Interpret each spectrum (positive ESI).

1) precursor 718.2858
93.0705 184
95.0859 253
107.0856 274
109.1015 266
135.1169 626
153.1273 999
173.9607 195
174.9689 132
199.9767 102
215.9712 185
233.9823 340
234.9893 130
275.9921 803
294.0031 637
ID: Low-mass fragments fit 153.1273 C10H17O+, 135.1169 C10H15+, 109.1015 C8H13+, 107.0856 C8H11+, 95.0859 C7H11+, 93.0705 C7H9+. RT = 1.9 min

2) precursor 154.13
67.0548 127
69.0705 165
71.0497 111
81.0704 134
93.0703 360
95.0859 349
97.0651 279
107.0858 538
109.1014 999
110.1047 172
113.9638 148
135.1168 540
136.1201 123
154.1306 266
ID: Unknown. RT = 1.9 min

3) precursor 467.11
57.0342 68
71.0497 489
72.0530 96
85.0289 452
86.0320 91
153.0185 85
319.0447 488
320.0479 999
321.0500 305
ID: Low-mass fragments fit 85.0289 C4H5O2+, 71.0497 C4H7O+. RT = 1.9 min

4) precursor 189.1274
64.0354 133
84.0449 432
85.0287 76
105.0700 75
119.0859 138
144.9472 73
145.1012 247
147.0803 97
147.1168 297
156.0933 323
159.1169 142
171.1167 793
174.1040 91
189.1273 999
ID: Low-mass fragments fit 171.1167 C13H15+, 159.1169 C12H15+, 147.1168 C11H15+, 147.0803 C10H11O+, 145.1012 C11H13+, 119.0859 C9H11+, 105.0700 C8H9+. RT = 1.9 min

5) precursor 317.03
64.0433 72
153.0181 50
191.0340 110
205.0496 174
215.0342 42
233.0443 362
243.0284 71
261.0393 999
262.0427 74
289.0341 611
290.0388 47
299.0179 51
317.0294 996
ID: No confident match or formula. RT = 1.9 min

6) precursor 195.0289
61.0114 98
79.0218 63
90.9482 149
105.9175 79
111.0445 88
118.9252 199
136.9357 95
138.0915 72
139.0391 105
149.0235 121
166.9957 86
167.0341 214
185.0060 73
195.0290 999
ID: Low-mass fragments fit 139.0391 C7H7O3+. RT = 1.8 min

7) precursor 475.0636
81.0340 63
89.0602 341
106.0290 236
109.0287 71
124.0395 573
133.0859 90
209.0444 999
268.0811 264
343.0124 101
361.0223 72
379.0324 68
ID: Low-mass fragments fit 133.0859 C6H13O3+, 124.0395 C6H6NO2+, 109.0287 C6H5O2+, 89.0602 C4H9O2+, 81.0340 C5H5O+. Often a marker: 89.0602 (polyethylene glycol unit); isomers are possible. RT = 1.8 min

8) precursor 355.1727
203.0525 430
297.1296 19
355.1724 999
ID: Unassigned. RT = 1.8 min

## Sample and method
Organism: Euphorbiaceae
Instrument: Q-Exactive Plus
Study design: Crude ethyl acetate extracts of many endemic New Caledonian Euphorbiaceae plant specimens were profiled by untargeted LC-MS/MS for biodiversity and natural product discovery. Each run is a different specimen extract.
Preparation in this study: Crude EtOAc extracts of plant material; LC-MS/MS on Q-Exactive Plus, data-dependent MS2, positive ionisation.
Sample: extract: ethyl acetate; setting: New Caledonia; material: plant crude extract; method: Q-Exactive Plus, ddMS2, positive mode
Title: New Caledonian Euphorbiaceae part2
